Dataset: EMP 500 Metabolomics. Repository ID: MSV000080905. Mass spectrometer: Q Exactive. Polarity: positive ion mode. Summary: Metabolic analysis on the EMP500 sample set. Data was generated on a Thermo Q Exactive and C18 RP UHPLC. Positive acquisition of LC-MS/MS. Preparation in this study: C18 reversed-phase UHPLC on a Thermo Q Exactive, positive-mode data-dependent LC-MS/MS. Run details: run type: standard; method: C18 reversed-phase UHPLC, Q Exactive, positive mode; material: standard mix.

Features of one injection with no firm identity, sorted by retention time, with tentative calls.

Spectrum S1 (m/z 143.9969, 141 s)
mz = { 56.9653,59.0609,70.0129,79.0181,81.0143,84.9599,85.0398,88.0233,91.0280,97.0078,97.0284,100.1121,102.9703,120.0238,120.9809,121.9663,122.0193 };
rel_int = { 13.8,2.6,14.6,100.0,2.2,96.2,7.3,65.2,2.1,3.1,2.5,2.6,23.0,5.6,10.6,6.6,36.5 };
Small ions: 79.0181 C5H3O+.

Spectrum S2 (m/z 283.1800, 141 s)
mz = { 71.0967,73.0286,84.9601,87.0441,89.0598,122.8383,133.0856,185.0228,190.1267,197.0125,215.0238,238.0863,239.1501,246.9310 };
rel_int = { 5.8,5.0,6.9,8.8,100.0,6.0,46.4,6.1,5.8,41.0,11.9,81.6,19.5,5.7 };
Small ions: 89.0598 C4H9O2+. Often a marker: 89.0598 (polyethylene glycol unit); isomers are possible.

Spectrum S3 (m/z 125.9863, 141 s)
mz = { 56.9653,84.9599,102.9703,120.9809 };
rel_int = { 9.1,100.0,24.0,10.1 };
Likely calcium adduct ion: CaC3H4NO2+.
